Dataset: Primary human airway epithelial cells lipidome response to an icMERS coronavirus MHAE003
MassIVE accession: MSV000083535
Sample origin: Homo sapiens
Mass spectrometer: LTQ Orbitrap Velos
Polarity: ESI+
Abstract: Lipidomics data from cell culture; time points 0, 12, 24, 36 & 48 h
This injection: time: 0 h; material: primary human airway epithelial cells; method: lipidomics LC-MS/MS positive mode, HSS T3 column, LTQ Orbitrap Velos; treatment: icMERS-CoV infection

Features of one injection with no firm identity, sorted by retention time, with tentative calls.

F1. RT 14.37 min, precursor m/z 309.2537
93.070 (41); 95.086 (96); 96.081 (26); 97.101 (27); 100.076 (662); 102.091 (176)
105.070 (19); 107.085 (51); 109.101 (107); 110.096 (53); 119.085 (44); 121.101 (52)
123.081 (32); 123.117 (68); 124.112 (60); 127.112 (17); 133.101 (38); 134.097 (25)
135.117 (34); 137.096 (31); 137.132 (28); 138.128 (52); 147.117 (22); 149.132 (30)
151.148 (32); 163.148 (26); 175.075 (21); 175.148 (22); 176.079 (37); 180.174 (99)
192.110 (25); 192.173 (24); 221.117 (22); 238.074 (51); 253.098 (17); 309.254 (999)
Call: Low-mass fragments fit 138.128 C9H16N+, 135.117 C10H15+, 133.101 C10H13+, 124.112 C8H14N+, 123.117 C9H15+, 121.101 C9H13+, 119.085 C9H11+, 110.096 C7H12N+, 109.101 C8H13+, 107.085 C8H11+, 95.086 C7H11+, 93.070 C7H9+. Ranked ion formulas (unconfirmed): C18H33N2O2+, score 0.25. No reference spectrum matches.

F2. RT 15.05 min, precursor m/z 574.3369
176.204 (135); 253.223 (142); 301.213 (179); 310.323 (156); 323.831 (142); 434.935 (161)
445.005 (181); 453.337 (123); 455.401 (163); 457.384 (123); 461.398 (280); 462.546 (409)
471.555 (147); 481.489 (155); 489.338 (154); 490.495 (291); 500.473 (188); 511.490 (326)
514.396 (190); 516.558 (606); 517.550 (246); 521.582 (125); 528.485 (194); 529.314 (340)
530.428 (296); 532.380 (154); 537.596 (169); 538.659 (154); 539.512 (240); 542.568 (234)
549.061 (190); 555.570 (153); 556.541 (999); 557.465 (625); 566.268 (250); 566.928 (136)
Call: Precursor loses CH3NO to 529.314. No formula scored well. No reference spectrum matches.

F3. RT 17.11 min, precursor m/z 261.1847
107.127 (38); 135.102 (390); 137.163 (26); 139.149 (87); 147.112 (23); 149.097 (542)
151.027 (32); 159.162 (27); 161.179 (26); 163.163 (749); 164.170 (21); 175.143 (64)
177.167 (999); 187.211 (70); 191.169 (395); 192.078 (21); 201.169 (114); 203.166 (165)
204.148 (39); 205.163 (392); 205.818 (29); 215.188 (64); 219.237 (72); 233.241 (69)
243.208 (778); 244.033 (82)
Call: Low-mass fragments fit 149.097 C10H13O+. No formula scored well. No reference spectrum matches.

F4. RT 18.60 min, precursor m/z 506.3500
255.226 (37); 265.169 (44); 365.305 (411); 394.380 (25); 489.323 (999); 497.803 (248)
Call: Precursor loses NH3 to 489.323. Ranked ion formulas (unconfirmed): C26H52NO6S+, score 0.38. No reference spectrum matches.

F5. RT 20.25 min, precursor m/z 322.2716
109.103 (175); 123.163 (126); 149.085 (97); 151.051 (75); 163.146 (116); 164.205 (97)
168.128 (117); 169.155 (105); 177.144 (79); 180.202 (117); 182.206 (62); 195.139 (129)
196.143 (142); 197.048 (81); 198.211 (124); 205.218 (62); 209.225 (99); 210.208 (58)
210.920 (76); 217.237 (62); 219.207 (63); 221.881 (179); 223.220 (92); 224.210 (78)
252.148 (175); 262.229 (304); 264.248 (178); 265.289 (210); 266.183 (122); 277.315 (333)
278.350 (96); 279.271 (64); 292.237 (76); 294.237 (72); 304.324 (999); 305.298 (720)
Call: Ion formula probably C18H37NNaO2+. Another ion of the same compound would help confirm this.

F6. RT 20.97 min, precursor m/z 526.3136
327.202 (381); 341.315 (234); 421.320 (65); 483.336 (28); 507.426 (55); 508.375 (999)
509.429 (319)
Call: Ion formula probably C24H49NO9P+. Much of the strong signal is not assigned to this ion.

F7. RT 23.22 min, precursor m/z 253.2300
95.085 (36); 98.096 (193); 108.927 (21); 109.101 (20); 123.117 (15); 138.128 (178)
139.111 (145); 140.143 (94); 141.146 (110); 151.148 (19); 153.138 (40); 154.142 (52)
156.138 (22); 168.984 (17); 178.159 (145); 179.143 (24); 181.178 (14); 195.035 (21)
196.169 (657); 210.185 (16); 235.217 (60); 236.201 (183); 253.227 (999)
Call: No formula scored well. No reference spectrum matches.

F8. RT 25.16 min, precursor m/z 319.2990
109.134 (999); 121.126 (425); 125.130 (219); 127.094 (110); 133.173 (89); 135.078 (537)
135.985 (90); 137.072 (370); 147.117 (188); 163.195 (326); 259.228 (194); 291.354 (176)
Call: Ion formula C22H39O+; adduct and structure open. A better scan would help confirm this. Much of the strong signal is not assigned to this ion.

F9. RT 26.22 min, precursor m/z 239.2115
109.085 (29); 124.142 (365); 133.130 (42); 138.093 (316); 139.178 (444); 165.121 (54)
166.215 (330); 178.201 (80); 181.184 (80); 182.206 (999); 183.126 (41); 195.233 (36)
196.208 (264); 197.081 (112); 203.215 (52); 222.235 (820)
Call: Ion formula C14H27N2O+; adduct and structure open. A better scan would help confirm this. Much of the strong signal is not assigned to this ion.

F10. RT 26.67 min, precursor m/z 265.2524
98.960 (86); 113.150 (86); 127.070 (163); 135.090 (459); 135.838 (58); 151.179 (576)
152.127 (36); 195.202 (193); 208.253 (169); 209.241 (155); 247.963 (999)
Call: Ion formula C18H33O+; adduct and structure open. A better scan would help confirm this. Much of the strong signal is not assigned to this ion.

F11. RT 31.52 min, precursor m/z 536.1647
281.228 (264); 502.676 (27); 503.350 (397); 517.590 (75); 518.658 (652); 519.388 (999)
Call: Reads as siloxane background ion. A better scan would help confirm this.

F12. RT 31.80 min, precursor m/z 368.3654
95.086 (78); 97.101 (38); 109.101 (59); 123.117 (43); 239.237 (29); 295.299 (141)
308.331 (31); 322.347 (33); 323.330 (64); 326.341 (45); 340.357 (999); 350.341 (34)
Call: Low-mass fragments fit 109.101 C8H13+, 95.086 C7H11+. No formula scored well. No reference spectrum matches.

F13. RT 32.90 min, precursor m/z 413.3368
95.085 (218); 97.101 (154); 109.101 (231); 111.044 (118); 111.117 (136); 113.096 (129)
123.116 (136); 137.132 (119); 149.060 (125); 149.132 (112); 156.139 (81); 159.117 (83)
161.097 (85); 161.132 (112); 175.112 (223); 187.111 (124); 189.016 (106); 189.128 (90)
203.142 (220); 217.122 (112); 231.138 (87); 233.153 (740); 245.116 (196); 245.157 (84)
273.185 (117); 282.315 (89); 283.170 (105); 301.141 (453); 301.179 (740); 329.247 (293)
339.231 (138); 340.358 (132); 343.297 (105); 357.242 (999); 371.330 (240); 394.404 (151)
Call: Low-mass fragments fit 161.132 C12H17+, 159.117 C12H15+, 156.139 C9H18NO+, 149.132 C11H17+, 137.132 C10H17+, 123.116 C9H15+, 111.117 C8H15+, 111.044 C6H7O2+, 109.101 C8H13+, 97.101 C7H13+, 95.085 C7H11+. No formula scored well. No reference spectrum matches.

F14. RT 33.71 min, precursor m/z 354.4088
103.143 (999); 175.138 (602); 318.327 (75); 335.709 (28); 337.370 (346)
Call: Ion formula probably C24H52N+. Much of the strong signal is not assigned to this ion.

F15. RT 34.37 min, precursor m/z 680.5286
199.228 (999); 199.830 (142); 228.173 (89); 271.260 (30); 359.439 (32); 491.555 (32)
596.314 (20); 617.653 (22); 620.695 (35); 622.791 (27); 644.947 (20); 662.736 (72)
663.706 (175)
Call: Reads as inorganic or metal-containing ion.

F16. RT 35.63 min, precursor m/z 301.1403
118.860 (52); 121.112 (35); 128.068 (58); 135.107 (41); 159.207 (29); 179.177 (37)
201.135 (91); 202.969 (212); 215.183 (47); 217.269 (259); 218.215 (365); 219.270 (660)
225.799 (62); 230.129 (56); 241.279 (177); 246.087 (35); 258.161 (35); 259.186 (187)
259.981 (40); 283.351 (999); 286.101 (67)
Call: Ion formula probably C16H22NaO4+. Another ion of the same compound would help confirm this. Much of the strong signal is not assigned to this ion.
